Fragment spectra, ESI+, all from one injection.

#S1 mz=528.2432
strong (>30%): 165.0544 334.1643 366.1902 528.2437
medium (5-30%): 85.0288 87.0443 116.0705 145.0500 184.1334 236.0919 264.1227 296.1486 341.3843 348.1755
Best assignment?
Likely formula C25H37NO11 ([M+H]+, ion C25H38NO11+). Estimated probability 0.89. It comes off at 3.3 min.
Chance of each structure for C25H37NO11 [M+H]+: C=CC1C(OC2OC(CO)C(O)C(O)C2O)OC=C(C(=O)OC)C1C=CC1CCCN1CCCC(=O)O (in silico) 12%; something else 88%
Assigned peaks: 85.0288 = C4H5O2+; 87.0443 = C4H7O2+; 116.0705 = C5H10NO2+; 145.0500 = C6H9O4+; 165.0544 = C9H9O3+; 184.1334 = C10H18NO2+; 236.0919 = C12H14NO4+; 264.1227 = C14H18NO4+; 296.1486 = C15H22NO5+; 334.1643 = C18H24NO5+ (loss of C7H14O6); 366.1902 = C19H28NO6+ (loss of C6H10O5); 528.2437 = precursor

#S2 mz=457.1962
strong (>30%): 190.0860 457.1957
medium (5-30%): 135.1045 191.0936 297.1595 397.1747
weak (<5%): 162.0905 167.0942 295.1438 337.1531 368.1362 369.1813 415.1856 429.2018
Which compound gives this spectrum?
Likely formula C24H28N2O7 ([M+H]+, ion C24H29N2O7+). Estimated probability 0.86. It comes off at 3.3 min.
Assigned peaks: 162.0905 = C10H12NO+; 190.0860 = C11H12NO2+; 191.0936 = C11H13NO2+•; 295.1438 = C18H19N2O2+ (loss of C6H10O5); 297.1595 = C18H21N2O2+ (loss of C6H8O5); 369.1813 = C21H25N2O4+ (loss of C3H4O3); 397.1747 = C22H25N2O5+ (loss of C2H4O2); 415.1856 = C22H27N2O6+ (loss of C2H2O); 429.2018 = C23H29N2O6+ (loss of CO); 457.1957 = precursor

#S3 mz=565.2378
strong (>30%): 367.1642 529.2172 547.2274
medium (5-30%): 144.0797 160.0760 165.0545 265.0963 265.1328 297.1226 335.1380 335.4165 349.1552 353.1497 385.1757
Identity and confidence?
Ion formula probably C27H37N2O11+. Estimated probability 0.71. It comes off at 3.3 min.
Assigned peaks: 160.0760 = C10H10NO+; 165.0545 = C9H9O3+; 265.0963 = C16H13N2O2+; 265.1328 = C17H17N2O+; 297.1226 = C17H17N2O3+; 335.1380 = C17H21NO6+•; 353.1497 = C20H21N2O4+; 367.1642 = C21H23N2O4+ (loss of C6H14O7); 385.1757 = C21H25N2O5+ (loss of C6H12O6); 529.2172 = C27H33N2O9+ (loss of 2 H2O); 547.2274 = C27H35N2O10+ (loss of H2O)

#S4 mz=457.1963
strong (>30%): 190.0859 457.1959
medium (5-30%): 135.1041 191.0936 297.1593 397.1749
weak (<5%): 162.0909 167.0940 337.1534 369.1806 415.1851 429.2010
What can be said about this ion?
Likely formula C24H28N2O7 ([M+H]+, ion C24H29N2O7+). Estimated probability 0.86. It comes off at 3.3 min.
Assigned peaks: 162.0909 = C10H12NO+; 190.0859 = C11H12NO2+; 297.1593 = C18H21N2O2+ (loss of C6H8O5); 337.1534 = C20H21N2O3+ (loss of C4H8O4); 369.1806 = C21H25N2O4+ (loss of C3H4O3); 397.1749 = C22H25N2O5+ (loss of C2H4O2); 415.1851 = C22H27N2O6+ (loss of C2H2O); 429.2010 = C23H29N2O6+ (loss of CO); 457.1959 = precursor

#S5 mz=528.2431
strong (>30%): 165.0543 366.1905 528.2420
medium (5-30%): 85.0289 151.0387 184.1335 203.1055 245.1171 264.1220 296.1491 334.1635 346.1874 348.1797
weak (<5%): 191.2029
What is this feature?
Likely formula C25H37NO11 ([M+H]+, ion C25H38NO11+). Estimated probability 0.88. It comes off at 3.3 min.
Chance of each structure for C25H37NO11 [M+H]+: C=CC1C(OC2OC(CO)C(O)C(O)C2O)OC=C(C(=O)OC)C1C=CC1CCCN1CCCC(=O)O (in silico) 12%; something else 88%
Assigned peaks: 85.0289 = C4H5O2+; 151.0387 = C8H7O3+; 165.0543 = C9H9O3+; 184.1335 = C10H18NO2+; 245.1171 = C15H17O3+; 264.1220 = C14H18NO4+; 296.1491 = C15H22NO5+; 334.1635 = C18H24NO5+ (loss of C7H14O6); 346.1874 = C16H28NO7+ (loss of C9H10O4); 348.1797 = C19H26NO5+ (loss of C6H12O6); 366.1905 = C19H28NO6+ (loss of C6H10O5); 528.2420 = precursor

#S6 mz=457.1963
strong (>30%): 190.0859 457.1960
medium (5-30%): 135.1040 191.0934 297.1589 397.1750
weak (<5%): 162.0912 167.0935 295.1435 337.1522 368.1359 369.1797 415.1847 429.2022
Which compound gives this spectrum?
Likely formula C24H28N2O7 ([M+H]+, ion C24H29N2O7+). Estimated probability 0.86. It comes off at 3.3 min.
Assigned peaks: 162.0912 = C10H12NO+; 190.0859 = C11H12NO2+; 295.1435 = C18H19N2O2+ (loss of C6H10O5); 297.1589 = C18H21N2O2+ (loss of C6H8O5); 369.1797 = C21H25N2O4+ (loss of C3H4O3); 397.1750 = C22H25N2O5+ (loss of C2H4O2); 415.1847 = C22H27N2O6+ (loss of C2H2O); 429.2022 = C23H29N2O6+ (loss of CO); 457.1960 = precursor

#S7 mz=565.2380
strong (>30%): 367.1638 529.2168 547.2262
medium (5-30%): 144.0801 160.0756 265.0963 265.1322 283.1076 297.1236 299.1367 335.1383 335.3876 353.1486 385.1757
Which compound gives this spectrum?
Ion formula probably C27H37N2O11+. Estimated probability 0.71. It comes off at 3.3 min.
Assigned peaks: 144.0801 = C10H10N+; 160.0756 = C10H10NO+; 265.0963 = C16H13N2O2+; 265.1322 = C14H19NO4+•; 283.1076 = C16H15N2O3+; 297.1236 = C17H17N2O3+; 335.1383 = C17H21NO6+•; 353.1486 = C20H21N2O4+; 385.1757 = C21H25N2O5+ (loss of C6H12O6); 529.2168 = C27H33N2O9+ (loss of 2 H2O)

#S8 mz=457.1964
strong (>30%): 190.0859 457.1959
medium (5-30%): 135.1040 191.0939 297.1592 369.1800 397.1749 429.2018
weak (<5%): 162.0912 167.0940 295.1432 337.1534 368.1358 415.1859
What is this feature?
Likely formula C24H28N2O7 ([M+H]+, ion C24H29N2O7+). Estimated probability 0.86. It comes off at 3.3 min.
Assigned peaks: 135.1040 = C9H13N+•; 162.0912 = C10H12NO+; 190.0859 = C11H12NO2+; 295.1432 = C18H19N2O2+ (loss of C6H10O5); 297.1592 = C18H21N2O2+ (loss of C6H8O5); 337.1534 = C20H21N2O3+ (loss of C4H8O4); 369.1800 = C21H25N2O4+ (loss of C3H4O3); 397.1749 = C22H25N2O5+ (loss of C2H4O2); 415.1859 = C22H27N2O6+ (loss of C2H2O); 429.2018 = C23H29N2O6+ (loss of CO); 457.1959 = precursor

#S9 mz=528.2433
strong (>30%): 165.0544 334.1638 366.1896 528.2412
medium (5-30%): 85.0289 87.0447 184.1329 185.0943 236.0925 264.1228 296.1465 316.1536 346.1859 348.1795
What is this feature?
Likely formula C25H37NO11 ([M+H]+, ion C25H38NO11+). Estimated probability 0.87. It comes off at 3.3 min.
Chance of each structure for C25H37NO11 [M+H]+: C=CC1C(OC2OC(CO)C(O)C(O)C2O)OC=C(C(=O)OC)C1C=CC1CCCN1CCCC(=O)O (in silico) 12%; something else 88%
Assigned peaks: 85.0289 = C4H5O2+; 87.0447 = C4H7O2+; 165.0544 = C9H9O3+; 184.1329 = C10H18NO2+; 236.0925 = C12H14NO4+; 264.1228 = C14H18NO4+; 316.1536 = C18H22NO4+; 334.1638 = C18H24NO5+ (loss of C7H14O6); 346.1859 = C16H28NO7+ (loss of C9H10O4); 348.1795 = C19H26NO5+ (loss of C6H12O6); 528.2412 = precursor

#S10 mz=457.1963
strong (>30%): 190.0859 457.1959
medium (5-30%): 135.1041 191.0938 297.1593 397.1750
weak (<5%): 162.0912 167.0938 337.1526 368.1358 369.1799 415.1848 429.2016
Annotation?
Likely formula C24H28N2O7 ([M+H]+, ion C24H29N2O7+). Estimated probability 0.86. It comes off at 3.3 min.
Assigned peaks: 162.0912 = C10H12NO+; 190.0859 = C11H12NO2+; 297.1593 = C18H21N2O2+ (loss of C6H8O5); 369.1799 = C21H25N2O4+ (loss of C3H4O3); 397.1750 = C22H25N2O5+ (loss of C2H4O2); 415.1848 = C22H27N2O6+ (loss of C2H2O); 429.2016 = C23H29N2O6+ (loss of CO); 457.1959 = precursor

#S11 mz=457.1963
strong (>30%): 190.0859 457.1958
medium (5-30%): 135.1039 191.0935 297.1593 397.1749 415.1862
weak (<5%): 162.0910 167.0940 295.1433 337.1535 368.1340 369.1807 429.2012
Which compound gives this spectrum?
Likely formula C24H28N2O7 ([M+H]+, ion C24H29N2O7+). Estimated probability 0.86. It comes off at 3.3 min.
Assigned peaks: 162.0910 = C10H12NO+; 190.0859 = C11H12NO2+; 295.1433 = C18H19N2O2+ (loss of C6H10O5); 297.1593 = C18H21N2O2+ (loss of C6H8O5); 337.1535 = C20H21N2O3+ (loss of C4H8O4); 369.1807 = C21H25N2O4+ (loss of C3H4O3); 397.1749 = C22H25N2O5+ (loss of C2H4O2); 415.1862 = C22H27N2O6+ (loss of C2H2O); 429.2012 = C23H29N2O6+ (loss of CO); 457.1958 = precursor

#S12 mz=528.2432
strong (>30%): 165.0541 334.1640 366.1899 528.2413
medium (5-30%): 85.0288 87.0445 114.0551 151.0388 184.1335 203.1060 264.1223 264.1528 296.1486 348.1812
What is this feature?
Likely formula C25H37NO11 ([M+H]+, ion C25H38NO11+). Estimated probability 0.88. It comes off at 3.3 min.
Chance of each structure for C25H37NO11 [M+H]+: C=CC1C(OC2OC(CO)C(O)C(O)C2O)OC=C(C(=O)OC)C1C=CC1CCCN1CCCC(=O)O (in silico) 12%; something else 88%
Assigned peaks: 85.0288 = C4H5O2+; 87.0445 = C4H7O2+; 114.0551 = C5H8NO2+; 151.0388 = C8H7O3+; 165.0541 = C9H9O3+; 184.1335 = C10H18NO2+; 203.1060 = C13H15O2+; 264.1223 = C14H18NO4+; 296.1486 = C15H22NO5+; 334.1640 = C18H24NO5+ (loss of C7H14O6); 348.1812 = C19H26NO5+ (loss of C6H12O6); 366.1899 = C19H28NO6+ (loss of C6H10O5); 528.2413 = precursor

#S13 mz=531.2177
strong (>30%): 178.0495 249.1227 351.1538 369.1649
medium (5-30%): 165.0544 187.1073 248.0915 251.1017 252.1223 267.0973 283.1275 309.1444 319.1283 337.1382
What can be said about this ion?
Neutral losses: C6H10O5 to 369.1649, C6H12O6 to 351.1538. Candidate ion formulas, none certain: C23H35N2O12+ (score 0.42, explains 100%). It comes off at 3.3 min.

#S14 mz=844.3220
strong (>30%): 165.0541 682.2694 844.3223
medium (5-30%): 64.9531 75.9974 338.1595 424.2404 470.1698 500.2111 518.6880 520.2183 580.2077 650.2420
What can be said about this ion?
Neutral losses: C6H10O5 to 682.2694, C12H20O10 to 520.2183. It comes off at 3.4 min.

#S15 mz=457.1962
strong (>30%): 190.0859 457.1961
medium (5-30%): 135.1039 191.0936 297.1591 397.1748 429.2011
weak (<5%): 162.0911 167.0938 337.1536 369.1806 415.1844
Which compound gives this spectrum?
Likely formula C24H28N2O7 ([M+H]+, ion C24H29N2O7+). Estimated probability 0.86. It comes off at 3.4 min.
Assigned peaks: 162.0911 = C10H12NO+; 190.0859 = C11H12NO2+; 297.1591 = C18H21N2O2+ (loss of C6H8O5); 337.1536 = C20H21N2O3+ (loss of C4H8O4); 369.1806 = C21H25N2O4+ (loss of C3H4O3); 397.1748 = C22H25N2O5+ (loss of C2H4O2); 429.2011 = C23H29N2O6+ (loss of CO); 457.1961 = precursor

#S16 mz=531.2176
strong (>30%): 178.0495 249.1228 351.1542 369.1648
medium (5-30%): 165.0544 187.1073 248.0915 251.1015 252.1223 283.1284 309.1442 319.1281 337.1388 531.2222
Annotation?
Ion formula probably C23H35N2O12+. Another ion of the same compound would help confirm this. Estimated probability 0.53. It comes off at 3.4 min.
Assigned peaks: 165.0544 = C9H9O3+; 178.0495 = C9H8NO3+; 187.1073 = C8H15N2O3+; 248.0915 = C13H14NO4+; 249.1228 = C13H17N2O3+; 252.1223 = C13H18NO4+; 283.1284 = C13H19N2O5+; 309.1442 = C15H21N2O5+; 319.1281 = C16H19N2O5+; 337.1388 = C16H21N2O6+ (loss of C7H14O6); 351.1542 = C17H23N2O6+ (loss of C6H12O6); 369.1648 = C17H25N2O7+ (loss of C6H10O5); 531.2222 = precursor

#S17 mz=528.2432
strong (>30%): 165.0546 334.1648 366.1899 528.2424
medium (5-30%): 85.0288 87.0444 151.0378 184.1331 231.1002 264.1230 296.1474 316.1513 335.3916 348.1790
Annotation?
Likely formula C25H37NO11 ([M+H]+, ion C25H38NO11+). Estimated probability 0.88. It comes off at 3.4 min.
Chance of each structure for C25H37NO11 [M+H]+: C=CC1C(OC2OC(CO)C(O)C(O)C2O)OC=C(C(=O)OC)C1C=CC1CCCN1CCCC(=O)O (in silico) 12%; something else 88%
Assigned peaks: 85.0288 = C4H5O2+; 87.0444 = C4H7O2+; 165.0546 = C9H9O3+; 184.1331 = C10H18NO2+; 264.1230 = C14H18NO4+; 334.1648 = C18H24NO5+ (loss of C7H14O6); 366.1899 = C19H28NO6+ (loss of C6H10O5); 528.2424 = precursor

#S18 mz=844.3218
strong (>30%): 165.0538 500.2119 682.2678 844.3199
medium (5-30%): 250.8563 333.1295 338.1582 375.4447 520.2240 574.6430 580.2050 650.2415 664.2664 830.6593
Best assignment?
Neutral losses: C6H10O5 to 682.2678. It comes off at 3.4 min.

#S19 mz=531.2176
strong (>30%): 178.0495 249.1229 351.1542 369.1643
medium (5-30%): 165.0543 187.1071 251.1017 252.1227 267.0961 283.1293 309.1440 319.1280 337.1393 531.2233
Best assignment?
Neutral losses: C6H10O5 to 369.1643, C6H12O6 to 351.1542. Candidate ion formulas, none certain: C23H35N2O12+ (score 0.43, explains 100%). It comes off at 3.4 min.

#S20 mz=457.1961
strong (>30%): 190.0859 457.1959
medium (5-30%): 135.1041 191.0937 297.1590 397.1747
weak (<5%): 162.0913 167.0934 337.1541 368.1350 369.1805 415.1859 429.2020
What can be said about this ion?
Likely formula C24H28N2O7 ([M+H]+, ion C24H29N2O7+). Estimated probability 0.86. It comes off at 3.4 min.
Assigned peaks: 135.1041 = C9H13N+•; 162.0913 = C10H12NO+; 190.0859 = C11H12NO2+; 297.1590 = C18H21N2O2+ (loss of C6H8O5); 337.1541 = C20H21N2O3+ (loss of C4H8O4); 369.1805 = C21H25N2O4+ (loss of C3H4O3); 397.1747 = C22H25N2O5+ (loss of C2H4O2); 415.1859 = C22H27N2O6+ (loss of C2H2O); 429.2020 = C23H29N2O6+ (loss of CO); 457.1959 = precursor

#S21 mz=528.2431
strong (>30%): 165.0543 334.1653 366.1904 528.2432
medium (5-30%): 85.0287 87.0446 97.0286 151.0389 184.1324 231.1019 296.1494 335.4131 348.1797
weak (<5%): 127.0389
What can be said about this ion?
Likely formula C25H37NO11 ([M+H]+, ion C25H38NO11+). Estimated probability 0.88. It comes off at 3.4 min.
Chance of each structure for C25H37NO11 [M+H]+: C=CC1C(OC2OC(CO)C(O)C(O)C2O)OC=C(C(=O)OC)C1C=CC1CCCN1CCCC(=O)O (in silico) 12%; something else 88%
Assigned peaks: 85.0287 = C4H5O2+; 87.0446 = C4H7O2+; 97.0286 = C5H5O2+; 127.0389 = C6H7O3+; 151.0389 = C8H7O3+; 165.0543 = C9H9O3+; 231.1019 = C14H15O3+; 296.1494 = C15H22NO5+; 334.1653 = C18H24NO5+ (loss of C7H14O6); 348.1797 = C19H26NO5+ (loss of C6H12O6); 366.1904 = C19H28NO6+ (loss of C6H10O5); 528.2432 = precursor

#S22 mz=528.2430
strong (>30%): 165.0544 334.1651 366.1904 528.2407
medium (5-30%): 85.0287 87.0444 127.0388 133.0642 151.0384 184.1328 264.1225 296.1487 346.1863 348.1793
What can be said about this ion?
Neutral losses: C6H10O5 to 366.1904, C6H12O6 to 348.1793. Candidate ion formulas, none certain: C25H38NO11+ (score 0.72, explains 93%). Under C25H38NO11+: assigned ions: 366.1904 C19H28NO6+, 348.1793 C19H26NO5+, 346.1863 C16H28NO7+, 334.1651 C18H24NO5+, 296.1487 C15H22NO5+, 264.1225 C14H18NO4+, 184.1328 C10H18NO2+, 165.0544 C9H9O3+, 151.0384 C8H7O3+, 133.0642 C9H9O+, 127.0388 C6H7O3+, 87.0444 C4H7O2+, 85.0287 C4H5O2+. It comes off at 3.4 min.

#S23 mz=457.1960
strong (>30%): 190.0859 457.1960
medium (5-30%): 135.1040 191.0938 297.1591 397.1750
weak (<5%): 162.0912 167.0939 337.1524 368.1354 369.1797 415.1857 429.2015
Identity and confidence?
Likely formula C24H28N2O7 ([M+H]+, ion C24H29N2O7+). Estimated probability 0.86. It comes off at 3.4 min.
Assigned peaks: 162.0912 = C10H12NO+; 190.0859 = C11H12NO2+; 297.1591 = C18H21N2O2+ (loss of C6H8O5); 369.1797 = C21H25N2O4+ (loss of C3H4O3); 397.1750 = C22H25N2O5+ (loss of C2H4O2); 415.1857 = C22H27N2O6+ (loss of C2H2O); 429.2015 = C23H29N2O6+ (loss of CO); 457.1960 = precursor

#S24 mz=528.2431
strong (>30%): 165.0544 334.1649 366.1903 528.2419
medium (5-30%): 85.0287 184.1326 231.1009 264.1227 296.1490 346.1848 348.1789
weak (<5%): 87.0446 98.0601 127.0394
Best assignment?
Likely formula C25H37NO11 ([M+H]+, ion C25H38NO11+). Estimated probability 0.89. It comes off at 3.4 min.
Chance of each structure for C25H37NO11 [M+H]+: C=CC1C(OC2OC(CO)C(O)C(O)C2O)OC=C(C(=O)OC)C1C=CC1CCCN1CCCC(=O)O (in silico) 12%; something else 88%
Assigned peaks: 85.0287 = C4H5O2+; 87.0446 = C4H7O2+; 98.0601 = C5H8NO+; 127.0394 = C6H7O3+; 165.0544 = C9H9O3+; 184.1326 = C10H18NO2+; 231.1009 = C14H15O3+; 264.1227 = C14H18NO4+; 296.1490 = C15H22NO5+; 334.1649 = C18H24NO5+ (loss of C7H14O6); 346.1848 = C16H28NO7+ (loss of C9H10O4); 366.1903 = C19H28NO6+ (loss of C6H10O5); 528.2419 = precursor

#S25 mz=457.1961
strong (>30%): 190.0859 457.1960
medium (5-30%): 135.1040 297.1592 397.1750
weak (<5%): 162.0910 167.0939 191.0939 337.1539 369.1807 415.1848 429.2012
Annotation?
Likely formula C24H28N2O7 ([M+H]+, ion C24H29N2O7+). Estimated probability 0.86. It comes off at 3.4 min.
Assigned peaks: 162.0910 = C10H12NO+; 190.0859 = C11H12NO2+; 297.1592 = C18H21N2O2+ (loss of C6H8O5); 337.1539 = C20H21N2O3+ (loss of C4H8O4); 369.1807 = C21H25N2O4+ (loss of C3H4O3); 397.1750 = C22H25N2O5+ (loss of C2H4O2); 415.1848 = C22H27N2O6+ (loss of C2H2O); 429.2012 = C23H29N2O6+ (loss of CO); 457.1960 = precursor

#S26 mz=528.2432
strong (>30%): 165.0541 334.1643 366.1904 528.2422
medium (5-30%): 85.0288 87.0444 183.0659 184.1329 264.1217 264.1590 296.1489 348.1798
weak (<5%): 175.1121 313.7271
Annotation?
Likely formula C25H37NO11 ([M+H]+, ion C25H38NO11+). Estimated probability 0.89. It comes off at 3.4 min.
Chance of each structure for C25H37NO11 [M+H]+: C=CC1C(OC2OC(CO)C(O)C(O)C2O)OC=C(C(=O)OC)C1C=CC1CCCN1CCCC(=O)O (in silico) 12%; something else 88%
Assigned peaks: 85.0288 = C4H5O2+; 87.0444 = C4H7O2+; 165.0541 = C9H9O3+; 175.1121 = C12H15O+; 183.0659 = C9H11O4+; 184.1329 = C10H18NO2+; 264.1590 = C15H22NO3+; 296.1489 = C15H22NO5+; 334.1643 = C18H24NO5+ (loss of C7H14O6); 348.1798 = C19H26NO5+ (loss of C6H12O6); 366.1904 = C19H28NO6+ (loss of C6H10O5); 528.2422 = precursor

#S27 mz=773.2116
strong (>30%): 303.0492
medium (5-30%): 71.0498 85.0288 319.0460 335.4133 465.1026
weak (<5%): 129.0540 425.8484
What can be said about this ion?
Likely formula C33H40O21 ([M+H]+, ion C33H41O21+). Estimated probability 0.99. It comes off at 3.4 min.
Chance of each structure for C33H40O21 [M+H]+: CC1OC(OC2C(Oc3c(-c4ccc(O)c(O)c4)oc4cc(OC5OC(CO)C(O)C(O)C5O)cc(O)c4c3=O)OC(CO)C(O)C2O)C(O)C(O)C1O 8%; CC1OC(OCC2OC(Oc3c(-c4ccc(O)cc4)oc4cc(O)c(OC5OC(CO)C(O)C(O)C5O)c(O)c4c3=O)C(O)C(O)C2O)C(O)C(O)C1O 4%; CC1OC(OCC2OC(Oc3cc(O)c4c(=O)c(OC5OC(CO)C(O)C(O)C5O)c(-c5ccc(O)c(O)c5)oc4c3)C(O)C(O)C2O)C(O)C(O)C1O 3%; something else 85%
Assigned peaks: 71.0498 = C4H7O+; 85.0288 = C4H5O2+; 129.0540 = C6H9O3+; 303.0492 = C15H11O7+; 319.0460 = C15H11O8+; 465.1026 = C21H21O12+

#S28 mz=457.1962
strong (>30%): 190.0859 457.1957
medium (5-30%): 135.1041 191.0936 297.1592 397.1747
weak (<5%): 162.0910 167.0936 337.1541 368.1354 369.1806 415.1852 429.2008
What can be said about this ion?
Likely formula C24H28N2O7 ([M+H]+, ion C24H29N2O7+). Estimated probability 0.86. It comes off at 3.4 min.
Assigned peaks: 162.0910 = C10H12NO+; 190.0859 = C11H12NO2+; 297.1592 = C18H21N2O2+ (loss of C6H8O5); 337.1541 = C20H21N2O3+ (loss of C4H8O4); 369.1806 = C21H25N2O4+ (loss of C3H4O3); 397.1747 = C22H25N2O5+ (loss of C2H4O2); 415.1852 = C22H27N2O6+ (loss of C2H2O); 429.2008 = C23H29N2O6+ (loss of CO); 457.1957 = precursor

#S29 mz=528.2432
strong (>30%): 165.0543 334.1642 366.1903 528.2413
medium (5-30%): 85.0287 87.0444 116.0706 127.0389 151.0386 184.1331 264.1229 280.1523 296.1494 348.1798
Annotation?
Likely formula C25H37NO11 ([M+H]+, ion C25H38NO11+). Estimated probability 0.89. It comes off at 3.4 min.
Chance of each structure for C25H37NO11 [M+H]+: C=CC1C(OC2OC(CO)C(O)C(O)C2O)OC=C(C(=O)OC)C1C=CC1CCCN1CCCC(=O)O (in silico) 12%; something else 88%
Assigned peaks: 85.0287 = C4H5O2+; 87.0444 = C4H7O2+; 116.0706 = C5H10NO2+; 127.0389 = C6H7O3+; 151.0386 = C8H7O3+; 165.0543 = C9H9O3+; 184.1331 = C10H18NO2+; 264.1229 = C14H18NO4+; 296.1494 = C15H22NO5+; 334.1642 = C18H24NO5+ (loss of C7H14O6); 348.1798 = C19H26NO5+ (loss of C6H12O6); 366.1903 = C19H28NO6+ (loss of C6H10O5); 528.2413 = precursor

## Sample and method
Sample origin: Catharanthus roseus
Mass spectrometer: Orbitrap Fusion
Material: leaf
Setting: botanical garden, adult live plants
Title: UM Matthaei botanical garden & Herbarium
